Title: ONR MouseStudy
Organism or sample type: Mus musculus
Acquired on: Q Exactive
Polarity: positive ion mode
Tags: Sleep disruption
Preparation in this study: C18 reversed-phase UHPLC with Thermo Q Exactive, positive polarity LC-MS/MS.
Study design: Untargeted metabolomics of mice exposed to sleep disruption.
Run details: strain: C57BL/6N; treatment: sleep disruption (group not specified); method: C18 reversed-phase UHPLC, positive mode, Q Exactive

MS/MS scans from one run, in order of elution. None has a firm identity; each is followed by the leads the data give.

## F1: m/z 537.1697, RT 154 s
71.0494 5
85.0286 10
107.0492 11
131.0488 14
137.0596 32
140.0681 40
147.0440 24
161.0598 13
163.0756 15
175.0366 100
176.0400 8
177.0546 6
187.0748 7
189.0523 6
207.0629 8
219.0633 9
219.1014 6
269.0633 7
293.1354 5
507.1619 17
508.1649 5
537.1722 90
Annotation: Likely formula C27H30O10 ([M+Na]+, ion C27H30NaO10+). Estimated probability 0.84.
Fragment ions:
  71.0494 C4H7O+
  85.0286 C4H5O2+
  107.0492 C7H7O+
  131.0488 C9H7O+
  137.0596 C8H9O2+
  147.0440 C9H7O2+
  161.0598 C10H9O2+
  163.0756 C10H11O2+
  175.0366 C8H8NaO3+
  177.0546 C10H9O3+
  187.0748 C12H11O2+
  189.0523 C9H10NaO3+
  207.0629 C9H12NaO4+
  219.0633 C10H12NaO4+
  219.1014 C13H15O3+
  269.0633 C10H14NaO7+
  293.1354 C14H22NaO5+
  507.1619 C26H28NaO9+
  537.1722 C27H30NaO10+ precursor
Candidates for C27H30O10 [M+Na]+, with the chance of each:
  COc1cc(C(CO)C(=O)c2ccc(OC(CO)C(O)c3ccc(O)c(OC)c3)c(OC)c2)ccc1O: 0.42
  not listed: 0.58

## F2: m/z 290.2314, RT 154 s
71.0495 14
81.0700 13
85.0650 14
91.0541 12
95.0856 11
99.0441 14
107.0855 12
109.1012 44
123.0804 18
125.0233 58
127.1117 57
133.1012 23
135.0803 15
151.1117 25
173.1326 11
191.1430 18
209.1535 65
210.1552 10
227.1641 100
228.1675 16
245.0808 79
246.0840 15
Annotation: Likely formula C15H28O4 ([M+NH4]+, ion C15H32NO4+). This scan alone may not settle the call. Estimated probability 0.78.
Fragment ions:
  71.0495 C4H7O+
  81.0700 C6H9+
  85.0650 C5H9O+
  91.0541 C7H7+
  95.0856 C7H11+
  99.0441 C5H7O2+
  107.0855 C8H11+
  109.1012 C8H13+
  123.0804 C8H11O+
  127.1117 C8H15O+
  133.1012 C10H13+
  135.0803 C9H11O+
  151.1117 C10H15O+
  173.1326 C13H17+
  191.1430 C13H19O+
  209.1535 C13H21O2+
  227.1641 C13H23O3+

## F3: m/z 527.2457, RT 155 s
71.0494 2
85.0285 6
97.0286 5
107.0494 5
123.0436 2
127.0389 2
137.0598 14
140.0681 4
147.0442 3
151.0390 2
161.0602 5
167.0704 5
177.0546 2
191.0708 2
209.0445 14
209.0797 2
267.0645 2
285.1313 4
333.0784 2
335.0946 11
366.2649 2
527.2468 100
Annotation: Likely formula C24H40O11 ([M+Na]+, ion C24H40NaO11+). This scan alone may not settle the call. Estimated probability 0.89.
Fragment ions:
  71.0494 C4H7O+
  85.0285 C4H5O2+
  97.0286 C5H5O2+
  107.0494 C7H7O+
  123.0436 C7H7O2+
  127.0389 C6H7O3+
  137.0598 C8H9O2+
  147.0442 C9H7O2+
  151.0390 C8H7O3+
  161.0602 C10H9O2+
  167.0704 C9H11O3+
  177.0546 C10H9O3+
  191.0708 C11H11O3+
  209.0445 C10H9O5+
  333.0784 C11H18NaO10+
  335.0946 C11H20NaO10+
  527.2468 C24H40NaO11+ precursor

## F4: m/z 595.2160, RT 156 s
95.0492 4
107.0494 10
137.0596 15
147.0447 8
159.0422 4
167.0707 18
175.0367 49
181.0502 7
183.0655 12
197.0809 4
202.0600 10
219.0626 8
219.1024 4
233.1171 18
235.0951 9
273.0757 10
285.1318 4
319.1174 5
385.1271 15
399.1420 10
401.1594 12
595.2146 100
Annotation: Likely formula C30H36O11 ([M+Na]+, ion C30H36NaO11+). This scan alone may not settle the call. Estimated probability 0.85.
Fragment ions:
  95.0492 C6H7O+
  107.0494 C7H7O+
  137.0596 C8H9O2+
  147.0447 C9H7O2+
  159.0422 C8H8NaO2+
  167.0707 C9H11O3+
  175.0367 C8H8NaO3+
  181.0502 C9H9O4+
  183.0655 C9H11O4+
  197.0809 C10H13O4+
  202.0600 C10H11NaO3+•
  219.0626 C10H12NaO4+
  219.1024 C13H15O3+
  233.1171 C14H17O3+
  273.0757 C15H13O5+
  319.1174 C17H19O6+
  595.2146 C30H36NaO11+ precursor
Candidates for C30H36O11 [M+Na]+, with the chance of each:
  COc1cc(C(O)C(CO)Oc2ccc(C(O)C(CO)Oc3ccc(C=CCO)cc3OC)cc2OC)ccc1O (in silico): 0.10
  COc1cc(C(O)C(CO)Oc2c(OC)cc(C3Oc4c(O)cc(CCCO)cc4C3CO)cc2OC)ccc1O (in silico): 0.05
  COc1cc(C(O)C(CO)Oc2ccc(C3OC(c4ccc(O)c(OC)c4)C(CO)C3CO)cc2OC)ccc1O: 0.03
  not listed: 0.82

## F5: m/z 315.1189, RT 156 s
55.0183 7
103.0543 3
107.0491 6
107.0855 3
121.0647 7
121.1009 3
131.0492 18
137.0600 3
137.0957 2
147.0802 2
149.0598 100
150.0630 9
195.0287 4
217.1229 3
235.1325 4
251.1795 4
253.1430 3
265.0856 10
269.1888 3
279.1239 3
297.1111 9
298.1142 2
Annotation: Tentative formulas, best first: C13H19N2O7+ (score 0.22, explains 68%). Low-mass fragments fit 55.0183 C3H3O+.

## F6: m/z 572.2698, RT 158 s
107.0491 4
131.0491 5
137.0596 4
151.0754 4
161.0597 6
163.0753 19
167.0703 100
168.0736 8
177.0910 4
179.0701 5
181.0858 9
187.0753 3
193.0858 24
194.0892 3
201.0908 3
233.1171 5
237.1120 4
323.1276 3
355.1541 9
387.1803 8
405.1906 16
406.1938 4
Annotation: [M+NH4]+ of C27H38O12; a weak lead is Ssioriside, COc1cc(CC(CO)C(COC2OCC(O)C(O)C2O)Cc2cc(OC)c(O)c(OC)c2)cc(OC)c1O or something close to it. Class: Lignan glycosides. Estimated probability 0.69.
Fragment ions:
  131.0491 C9H7O+
  161.0597 C10H9O2+
  163.0753 C10H11O2+
  167.0703 C9H11O3+
  177.0910 C11H13O2+
  179.0701 C10H11O3+
  181.0858 C10H13O3+
  193.0858 C11H13O3+
  233.1171 C14H17O3+
  237.1120 C13H17O4+
  405.1906 C22H29O7+
Candidates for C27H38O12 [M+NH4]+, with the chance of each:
  Ssioriside, COc1cc(CC(CO)C(COC2OCC(O)C(O)C2O)Cc2cc(OC)c(O)c(OC)c2)cc(OC)c1O: 0.69
  not listed: 0.31

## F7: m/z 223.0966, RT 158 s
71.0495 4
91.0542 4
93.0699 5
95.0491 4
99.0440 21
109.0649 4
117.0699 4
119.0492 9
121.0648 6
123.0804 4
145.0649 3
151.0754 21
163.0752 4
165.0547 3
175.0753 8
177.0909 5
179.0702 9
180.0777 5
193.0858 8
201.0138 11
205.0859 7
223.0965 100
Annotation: Likely formula C12H14O4 ([M+H]+, ion C12H15O4+). Estimated probability 0.75.
Fragment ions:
  71.0495 C4H7O+
  91.0542 C7H7+
  93.0699 C7H9+
  95.0491 C6H7O+
  99.0440 C5H7O2+
  109.0649 C7H9O+
  117.0699 C9H9+
  119.0492 C8H7O+
  121.0648 C8H9O+
  123.0804 C8H11O+
  145.0649 C10H9O+
  151.0754 C9H11O2+
  163.0752 C10H11O2+
  165.0547 C9H9O3+
  175.0753 C11H11O2+
  177.0909 C11H13O2+
  179.0702 C10H11O3+
  180.0777 C10H12O3+•
  193.0858 C11H13O3+
  205.0859 C12H13O3+
  223.0965 C12H15O4+ precursor

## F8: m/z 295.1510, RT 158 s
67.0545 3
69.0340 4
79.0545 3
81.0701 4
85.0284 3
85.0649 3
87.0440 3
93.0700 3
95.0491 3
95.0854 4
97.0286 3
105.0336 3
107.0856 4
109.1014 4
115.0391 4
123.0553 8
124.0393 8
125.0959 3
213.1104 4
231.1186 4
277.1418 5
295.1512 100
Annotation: Tentative composition C14H24NaO5+. Another ion of the same compound would help confirm this. Estimated probability 0.89.
Fragment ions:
  67.0545 C5H7+
  69.0340 C4H5O+
  79.0545 C6H7+
  81.0701 C6H9+
  85.0284 C4H5O2+
  85.0649 C5H9O+
  87.0440 C4H7O2+
  93.0700 C7H9+
  95.0491 C6H7O+
  95.0854 C7H11+
  97.0286 C5H5O2+
  105.0336 C7H5O+
  107.0856 C8H11+
  109.1014 C8H13+
  115.0391 C5H7O3+
  125.0959 C8H13O+
  213.1104 C9H18NaO4+
  277.1418 C14H22NaO4+
  295.1512 C14H24NaO5+ precursor

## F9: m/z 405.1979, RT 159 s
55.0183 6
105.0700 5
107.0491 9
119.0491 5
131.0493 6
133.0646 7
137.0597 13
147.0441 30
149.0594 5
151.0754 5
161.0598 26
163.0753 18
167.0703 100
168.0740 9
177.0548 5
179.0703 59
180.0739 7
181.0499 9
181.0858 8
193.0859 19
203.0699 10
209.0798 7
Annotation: Low-mass fragments fit 105.0700 C8H9+, 55.0183 C3H3O+.

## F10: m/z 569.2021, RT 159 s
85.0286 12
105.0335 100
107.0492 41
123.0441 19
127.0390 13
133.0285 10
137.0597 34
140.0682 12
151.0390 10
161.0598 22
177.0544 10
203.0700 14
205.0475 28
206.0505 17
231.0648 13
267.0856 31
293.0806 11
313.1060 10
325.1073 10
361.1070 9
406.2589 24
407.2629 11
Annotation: Low-mass fragments fit 85.0286 C4H5O2+.

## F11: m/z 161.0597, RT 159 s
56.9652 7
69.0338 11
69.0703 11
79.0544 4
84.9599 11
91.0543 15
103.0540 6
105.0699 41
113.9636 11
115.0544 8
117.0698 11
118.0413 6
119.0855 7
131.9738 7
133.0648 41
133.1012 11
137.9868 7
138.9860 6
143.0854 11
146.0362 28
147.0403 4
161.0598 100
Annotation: [M+H-H2O]+ of C10H10O3; best candidate, uncertain: 2-Methoxycinnamic acid, COc1ccccc1C=CC(=O)O. Class: Cinnamic acids and derivatives. Estimated probability 0.61.
Fragment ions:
  69.0338 C4H5O+
  79.0544 C6H7+
  91.0543 C7H7+
  103.0540 C8H7+
  105.0699 C8H9+
  115.0544 C9H7+
  117.0698 C9H9+
  118.0413 C8H6O+•
  133.0648 C9H9O+
  146.0362 C9H6O2+•
  161.0598 C10H9O2+ precursor
Candidates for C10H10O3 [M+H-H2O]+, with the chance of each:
  2-Methoxycinnamic acid, COc1ccccc1C=CC(=O)O: 0.61
  Coniferyl aldehyde, COc1cc(C=CC=O)ccc1O: 0.08
  2-ethenyl-6-methoxybenzoic acid, C=Cc1cccc(OC)c1C(=O)O: 0.03
  3-(methoxymethylidene)-1-benzofuran-2-ol, COC=C1c2ccccc2OC1O: 0.03
  not listed: 0.25

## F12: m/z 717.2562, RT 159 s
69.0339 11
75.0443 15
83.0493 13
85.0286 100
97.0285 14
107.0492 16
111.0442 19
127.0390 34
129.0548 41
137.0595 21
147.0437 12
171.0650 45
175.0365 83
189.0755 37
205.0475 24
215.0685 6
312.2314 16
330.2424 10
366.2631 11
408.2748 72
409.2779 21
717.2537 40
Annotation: Low-mass fragments fit 85.0286 C4H5O2+, 75.0443 C3H7O2+, 69.0339 C4H5O+.

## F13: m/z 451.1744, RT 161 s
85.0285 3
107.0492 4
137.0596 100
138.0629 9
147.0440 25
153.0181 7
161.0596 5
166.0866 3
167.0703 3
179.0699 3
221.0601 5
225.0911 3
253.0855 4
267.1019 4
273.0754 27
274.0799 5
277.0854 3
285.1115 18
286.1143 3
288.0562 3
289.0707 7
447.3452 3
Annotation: Likely formula C26H26O7 ([M+H]+, ion C26H27O7+). Estimated probability 0.80.
Fragment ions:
  137.0596 C8H9O2+
  147.0440 C9H7O2+
  153.0181 C7H5O4+
  161.0596 C10H9O2+
  221.0601 C15H9O2+
  253.0855 C16H13O3+
  267.1019 C17H15O3+
  273.0754 C15H13O5+
  285.1115 C17H17O4+
  289.0707 C15H13O6+
Candidates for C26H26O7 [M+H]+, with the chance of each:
  COc1cc(C2Oc3cc(OCCO)c4c(c3CC2O)CCc2cc(O)ccc2-4)ccc1O: 0.50
  not listed: 0.50

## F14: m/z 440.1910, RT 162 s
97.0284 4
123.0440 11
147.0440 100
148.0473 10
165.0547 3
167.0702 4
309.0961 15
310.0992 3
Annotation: Tentative composition C21H30NO9+. Estimated probability 0.66.
Fragment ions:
  123.0440 C7H7O2+
  147.0440 C9H7O2+
  167.0702 C9H11O3+
  309.0961 C15H17O7+

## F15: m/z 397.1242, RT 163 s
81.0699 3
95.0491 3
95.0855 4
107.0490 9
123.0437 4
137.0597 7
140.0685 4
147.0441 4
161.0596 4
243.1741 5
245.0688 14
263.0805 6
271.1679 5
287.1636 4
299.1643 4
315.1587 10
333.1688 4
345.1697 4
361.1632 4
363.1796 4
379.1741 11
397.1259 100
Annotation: Likely formula C20H22O7 ([M+Na]+, ion C20H22NaO7+).
